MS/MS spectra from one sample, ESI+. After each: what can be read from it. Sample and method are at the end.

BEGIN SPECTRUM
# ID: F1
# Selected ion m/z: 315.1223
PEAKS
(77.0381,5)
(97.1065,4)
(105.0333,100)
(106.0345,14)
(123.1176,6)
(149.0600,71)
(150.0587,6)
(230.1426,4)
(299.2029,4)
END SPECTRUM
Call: [M+H]+ of C18H18O5; best candidate, uncertain: Diethylene glycol dibenzoate, O=C(OCCOCCOC(=O)c1ccccc1)c1ccccc1. Class: Benzene and substituted derivatives. A better scan would help confirm this. Retention 484 s.
Peak formulas, by exact mass: m/z 77.0381 C6H5+ | m/z 105.0333 C7H5O+ | m/z 149.0600 C9H9O2+ (loss of C9H10O3)
Candidates for C18H18O5 [M+H]+, with the chance of each: 68% Diethylene glycol dibenzoate, O=C(OCCOCCOC(=O)c1ccccc1)c1ccccc1 | 32% other

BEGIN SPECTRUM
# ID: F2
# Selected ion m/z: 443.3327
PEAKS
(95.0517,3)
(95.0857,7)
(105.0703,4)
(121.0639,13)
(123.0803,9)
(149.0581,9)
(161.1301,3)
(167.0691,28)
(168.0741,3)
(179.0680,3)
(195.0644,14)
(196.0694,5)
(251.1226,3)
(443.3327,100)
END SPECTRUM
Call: Low-mass fragments fit 123.0803 C8H11O+, 105.0703 C8H9+, 95.0857 C7H11+. Retention 486 s.

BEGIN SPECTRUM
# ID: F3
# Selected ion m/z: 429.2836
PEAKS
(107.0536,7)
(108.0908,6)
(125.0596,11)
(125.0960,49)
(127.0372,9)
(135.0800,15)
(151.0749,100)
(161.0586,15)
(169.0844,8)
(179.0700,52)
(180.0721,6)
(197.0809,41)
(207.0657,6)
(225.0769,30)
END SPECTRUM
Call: Likely formula C23H40O7 ([M+H]+, ion C23H41O7+). Retention 489 s.
Peak formulas, by exact mass: m/z 125.0596 C7H9O2+ | m/z 125.0960 C8H13O+ | m/z 135.0800 C9H11O+ | m/z 151.0749 C9H11O2+ | m/z 161.0586 C10H9O2+ | m/z 179.0700 C10H11O3+ | m/z 197.0809 C10H13O4+

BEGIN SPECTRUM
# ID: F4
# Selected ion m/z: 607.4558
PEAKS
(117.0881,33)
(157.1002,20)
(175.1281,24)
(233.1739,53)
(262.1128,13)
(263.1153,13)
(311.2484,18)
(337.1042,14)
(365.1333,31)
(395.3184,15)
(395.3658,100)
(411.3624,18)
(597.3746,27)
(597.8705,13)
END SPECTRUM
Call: Ion formula C36H63O7+; adduct and structure open. Much of the strong signal is not assigned to this ion. Retention 491 s.

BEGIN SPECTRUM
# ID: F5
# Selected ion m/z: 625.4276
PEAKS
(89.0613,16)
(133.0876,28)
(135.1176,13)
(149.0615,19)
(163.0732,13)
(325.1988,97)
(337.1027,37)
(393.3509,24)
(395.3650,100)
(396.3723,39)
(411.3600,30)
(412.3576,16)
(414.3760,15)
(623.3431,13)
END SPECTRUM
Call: Tentative composition C35H61O9+. A better scan would help confirm this. Retention 491 s.
Peak formulas, by exact mass: m/z 325.1988 C18H29O5+ | m/z 395.3650 C29H47+ | m/z 396.3723 C29H48+• | m/z 411.3600 C29H47O+

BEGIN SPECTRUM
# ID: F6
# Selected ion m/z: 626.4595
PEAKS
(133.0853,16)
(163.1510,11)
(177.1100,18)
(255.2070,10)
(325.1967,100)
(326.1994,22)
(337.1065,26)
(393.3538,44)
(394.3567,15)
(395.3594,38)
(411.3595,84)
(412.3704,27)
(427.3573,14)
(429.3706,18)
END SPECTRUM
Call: Tentative composition C35H64NO8+. A better scan would help confirm this. Retention 494 s.

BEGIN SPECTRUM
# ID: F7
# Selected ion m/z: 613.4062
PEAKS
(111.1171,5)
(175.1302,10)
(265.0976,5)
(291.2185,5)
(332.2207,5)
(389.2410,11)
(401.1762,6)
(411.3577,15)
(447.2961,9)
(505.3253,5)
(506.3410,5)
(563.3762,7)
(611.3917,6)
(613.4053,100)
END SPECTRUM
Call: Tentative composition C35H58NaO7+. A better scan would help confirm this. Retention 496 s.

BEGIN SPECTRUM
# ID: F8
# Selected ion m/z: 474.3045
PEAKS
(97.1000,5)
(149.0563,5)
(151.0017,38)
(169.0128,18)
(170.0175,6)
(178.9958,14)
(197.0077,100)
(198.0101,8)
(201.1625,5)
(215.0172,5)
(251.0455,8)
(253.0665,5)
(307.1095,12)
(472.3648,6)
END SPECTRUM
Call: Tentative composition C24H44NO8+. Retention 499 s.
Peak formulas, by exact mass: m/z 97.1000 C7H13+ | m/z 169.0128 C7H5O5+ | m/z 197.0077 C8H5O6+ | m/z 201.1625 C15H21+ | m/z 215.0172 C8H7O7+
Candidates for C24H40O8 [M+NH4]+, with the chance of each: 16% CC(C)COC(=O)C1C(C(=O)OCC(C)C)C(C(=O)OCC(C)C)C1C(=O)OCC(C)C | 3% 2,3-bis(2-octoxy-2-oxoethyl)but-2-enedioic acid, CCCCCCCCOC(=O)CC(C(=O)O)=C(CC(=O)OCCCCCCCC)C(=O)O | 3% CCCCOC(=O)C1C(C(=O)OCCCC)C(C(=O)OCCCC)C1C(=O)OCCCC (in silico) | 78% other

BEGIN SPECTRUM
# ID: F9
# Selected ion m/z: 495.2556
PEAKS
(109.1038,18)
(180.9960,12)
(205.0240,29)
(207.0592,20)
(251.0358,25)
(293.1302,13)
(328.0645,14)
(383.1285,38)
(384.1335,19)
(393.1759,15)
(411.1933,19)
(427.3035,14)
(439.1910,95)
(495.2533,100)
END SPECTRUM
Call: Tentative composition C24H40NaO9+. Another ion of the same compound would help confirm this. Retention 500 s.

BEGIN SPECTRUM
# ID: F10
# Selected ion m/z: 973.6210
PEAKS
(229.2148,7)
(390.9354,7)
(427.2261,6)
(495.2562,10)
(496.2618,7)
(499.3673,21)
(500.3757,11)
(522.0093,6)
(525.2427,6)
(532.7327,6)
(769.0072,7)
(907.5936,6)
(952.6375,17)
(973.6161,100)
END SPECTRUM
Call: Not annotated. Retention 501 s.

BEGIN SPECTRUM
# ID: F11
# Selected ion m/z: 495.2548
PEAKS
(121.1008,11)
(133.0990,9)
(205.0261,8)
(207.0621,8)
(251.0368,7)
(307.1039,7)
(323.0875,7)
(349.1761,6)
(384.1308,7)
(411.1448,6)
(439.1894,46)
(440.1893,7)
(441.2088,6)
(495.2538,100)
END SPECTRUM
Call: Tentative composition C24H40NaO9+. Another ion of the same compound would help confirm this. Retention 502 s.

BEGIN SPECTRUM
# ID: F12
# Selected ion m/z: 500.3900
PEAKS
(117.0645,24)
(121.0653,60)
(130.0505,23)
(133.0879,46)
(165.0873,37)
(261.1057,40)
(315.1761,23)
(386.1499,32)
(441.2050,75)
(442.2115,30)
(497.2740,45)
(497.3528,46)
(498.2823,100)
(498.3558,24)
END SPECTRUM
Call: Unassigned. Retention 502 s.

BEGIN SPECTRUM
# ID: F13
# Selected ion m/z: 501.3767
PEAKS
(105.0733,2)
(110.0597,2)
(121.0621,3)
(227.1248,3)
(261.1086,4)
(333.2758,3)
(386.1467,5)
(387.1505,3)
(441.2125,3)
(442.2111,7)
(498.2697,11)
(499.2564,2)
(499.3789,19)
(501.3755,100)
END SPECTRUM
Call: Low-mass fragments fit 110.0597 C6H8NO+. Retention 503 s.

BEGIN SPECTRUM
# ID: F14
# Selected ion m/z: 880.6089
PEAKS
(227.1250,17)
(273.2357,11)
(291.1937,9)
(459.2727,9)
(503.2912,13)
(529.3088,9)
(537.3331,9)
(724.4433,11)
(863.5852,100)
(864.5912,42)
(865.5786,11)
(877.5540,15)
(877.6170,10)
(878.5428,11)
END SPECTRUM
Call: Mass differences fit NH3 to 863.5852. Retention 504 s.

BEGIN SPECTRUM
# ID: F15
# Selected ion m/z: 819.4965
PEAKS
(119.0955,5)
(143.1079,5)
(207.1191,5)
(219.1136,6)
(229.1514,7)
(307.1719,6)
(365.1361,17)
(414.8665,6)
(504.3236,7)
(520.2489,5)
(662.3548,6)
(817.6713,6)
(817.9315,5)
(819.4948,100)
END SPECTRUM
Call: No annotation. Retention 507 s.

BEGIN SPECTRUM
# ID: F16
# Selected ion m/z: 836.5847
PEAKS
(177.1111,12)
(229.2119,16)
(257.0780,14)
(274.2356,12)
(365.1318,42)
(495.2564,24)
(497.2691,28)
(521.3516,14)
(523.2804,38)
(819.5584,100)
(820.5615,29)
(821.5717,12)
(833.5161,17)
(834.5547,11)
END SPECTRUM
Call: Mass differences fit NH3 to 819.5584. Retention 508 s.

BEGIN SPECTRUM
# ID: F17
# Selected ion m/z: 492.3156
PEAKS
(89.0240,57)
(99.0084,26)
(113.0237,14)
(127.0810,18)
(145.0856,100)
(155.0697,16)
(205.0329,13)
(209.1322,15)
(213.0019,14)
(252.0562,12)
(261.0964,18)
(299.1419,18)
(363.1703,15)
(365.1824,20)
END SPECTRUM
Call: Likely formula C24H42O9 ([M+NH4]+, ion C24H46NO9+). A better scan would help confirm this. Retention 509 s.
Peak formulas, by exact mass: m/z 89.0240 C3H5O3+ | m/z 113.0237 C5H5O3+ | m/z 145.0856 C7H13O3+ | m/z 155.0697 C8H11O3+ | m/z 205.0329 C7H9O7+ | m/z 209.1322 C16H17+ | m/z 213.0019 C8H5O7+ | m/z 261.0964 C11H17O7+

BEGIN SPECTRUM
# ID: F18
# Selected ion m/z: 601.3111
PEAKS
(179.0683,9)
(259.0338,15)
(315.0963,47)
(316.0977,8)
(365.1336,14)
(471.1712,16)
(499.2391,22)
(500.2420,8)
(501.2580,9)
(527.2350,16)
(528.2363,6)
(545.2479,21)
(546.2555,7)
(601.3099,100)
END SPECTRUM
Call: Likely formula C28H51O10P ([M+Na]+, ion C28H51NaO10P+). Retention 509 s.
Peak formulas, by exact mass: m/z 259.0338 C8H13NaO6P+ | m/z 315.0963 C12H21NaO6P+ | m/z 499.2391 C23H41NaO8P+ (loss of C5H10O2) | m/z 527.2350 C24H41NaO9P+ (loss of C4H10O) | m/z 545.2479 C24H43NaO10P+ (loss of C4H8) | m/z 601.3099 C28H51NaO10P+ (precursor)

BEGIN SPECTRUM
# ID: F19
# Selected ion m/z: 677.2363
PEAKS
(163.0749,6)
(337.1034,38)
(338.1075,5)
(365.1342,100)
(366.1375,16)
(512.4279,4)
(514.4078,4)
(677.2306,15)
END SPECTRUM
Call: Formula candidates: C28H41N2O17+ (77% of fragment height). Retention 510 s.

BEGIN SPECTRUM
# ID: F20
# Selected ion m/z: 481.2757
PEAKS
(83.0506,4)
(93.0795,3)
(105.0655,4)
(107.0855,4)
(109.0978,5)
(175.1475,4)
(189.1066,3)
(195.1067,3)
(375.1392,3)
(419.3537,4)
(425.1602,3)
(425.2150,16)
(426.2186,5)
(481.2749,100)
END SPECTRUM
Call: Ion formula C24H42NaO8+; adduct and structure open. Another ion of the same compound would help confirm this. Retention 515 s.

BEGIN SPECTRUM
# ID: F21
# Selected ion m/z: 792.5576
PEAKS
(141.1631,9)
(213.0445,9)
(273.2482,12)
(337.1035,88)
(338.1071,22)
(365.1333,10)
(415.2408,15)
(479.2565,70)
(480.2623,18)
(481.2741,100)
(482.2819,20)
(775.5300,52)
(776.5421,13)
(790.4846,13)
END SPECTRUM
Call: Mass differences fit NH3 to 775.5300. Low-mass fragments fit 141.1631 C10H21+. Retention 517 s.

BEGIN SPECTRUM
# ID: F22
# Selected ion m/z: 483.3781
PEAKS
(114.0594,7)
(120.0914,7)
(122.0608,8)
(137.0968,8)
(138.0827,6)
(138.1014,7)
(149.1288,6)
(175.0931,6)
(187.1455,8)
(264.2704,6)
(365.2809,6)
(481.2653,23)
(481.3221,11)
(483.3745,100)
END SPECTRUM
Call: Low-mass fragments fit 138.1014 C7H12N3+. Retention 519 s.

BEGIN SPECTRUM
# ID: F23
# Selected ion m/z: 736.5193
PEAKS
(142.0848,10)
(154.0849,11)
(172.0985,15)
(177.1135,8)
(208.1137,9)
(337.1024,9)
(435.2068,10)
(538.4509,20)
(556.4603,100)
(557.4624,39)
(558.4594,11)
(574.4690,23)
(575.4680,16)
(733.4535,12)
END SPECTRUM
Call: Likely formula C38H73NO12 ([M+H]+, ion C38H74NO12+). Retention 519 s.

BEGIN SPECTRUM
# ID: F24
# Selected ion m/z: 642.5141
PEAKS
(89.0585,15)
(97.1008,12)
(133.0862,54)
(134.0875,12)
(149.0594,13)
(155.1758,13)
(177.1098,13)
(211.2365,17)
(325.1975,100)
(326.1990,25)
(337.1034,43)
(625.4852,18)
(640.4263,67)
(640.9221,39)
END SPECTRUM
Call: Ion formula C33H72NO10+; adduct and structure open. A better scan would help confirm this. Retention 521 s.

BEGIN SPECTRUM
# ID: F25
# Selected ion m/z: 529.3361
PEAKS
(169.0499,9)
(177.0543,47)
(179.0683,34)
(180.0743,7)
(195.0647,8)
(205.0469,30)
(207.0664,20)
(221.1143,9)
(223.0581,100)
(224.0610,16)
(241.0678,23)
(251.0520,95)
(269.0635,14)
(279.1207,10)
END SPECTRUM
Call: Tentative composition C28H49O9+. Another ion of the same compound would help confirm this. Retention 524 s.

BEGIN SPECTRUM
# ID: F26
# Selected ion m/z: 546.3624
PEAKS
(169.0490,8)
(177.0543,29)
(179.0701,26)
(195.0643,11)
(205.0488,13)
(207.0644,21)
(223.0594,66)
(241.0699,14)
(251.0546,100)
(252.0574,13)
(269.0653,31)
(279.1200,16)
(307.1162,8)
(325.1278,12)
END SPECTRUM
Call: Likely formula C28H48O9 ([M+NH4]+, ion C28H52NO9+). Retention 524 s.
Peak formulas, by exact mass: m/z 169.0490 C8H9O4+ | m/z 177.0543 C10H9O3+ | m/z 179.0701 C10H11O3+ | m/z 195.0643 C10H11O4+ | m/z 205.0488 C11H9O4+ | m/z 207.0644 C11H11O4+ | m/z 223.0594 C11H11O5+ | m/z 241.0699 C11H13O6+ | m/z 251.0546 C12H11O6+ | m/z 269.0653 C12H13O7+

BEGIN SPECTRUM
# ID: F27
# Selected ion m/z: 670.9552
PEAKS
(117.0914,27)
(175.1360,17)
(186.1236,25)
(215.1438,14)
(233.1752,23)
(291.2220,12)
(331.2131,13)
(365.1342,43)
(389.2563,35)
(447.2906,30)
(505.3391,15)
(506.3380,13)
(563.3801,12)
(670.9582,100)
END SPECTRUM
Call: Low-mass fragments fit 117.0914 C6H13O2+. Retention 525 s.

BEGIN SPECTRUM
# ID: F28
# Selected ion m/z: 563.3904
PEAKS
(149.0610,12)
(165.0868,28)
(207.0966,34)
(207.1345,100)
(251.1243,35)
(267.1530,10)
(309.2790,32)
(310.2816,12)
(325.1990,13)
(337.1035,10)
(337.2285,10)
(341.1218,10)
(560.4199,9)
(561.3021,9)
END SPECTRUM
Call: Tentative composition C31H56NaO7+. Another ion of the same compound would help confirm this. Retention 532 s.
Peak formulas, by exact mass: m/z 207.1345 C11H20NaO2+ | m/z 251.1243 C12H20NaO4+ | m/z 309.2790 C20H37O2+

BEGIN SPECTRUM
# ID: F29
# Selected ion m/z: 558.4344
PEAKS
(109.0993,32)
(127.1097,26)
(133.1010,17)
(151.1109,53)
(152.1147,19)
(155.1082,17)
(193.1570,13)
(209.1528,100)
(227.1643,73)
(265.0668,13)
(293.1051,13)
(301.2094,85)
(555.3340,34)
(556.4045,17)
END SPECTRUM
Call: Tentative composition C31H60NO7+. Retention 533 s.

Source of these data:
Organism or sample type: Homo sapiens
Acquired on: maXis
Study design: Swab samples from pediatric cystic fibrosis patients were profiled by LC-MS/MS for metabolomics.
Method: maXis LC-MS/MS
Clinical group: pediatric cystic fibrosis
Project: Pediatric CF samples
Tags: Cystic fibrosis, pediatric
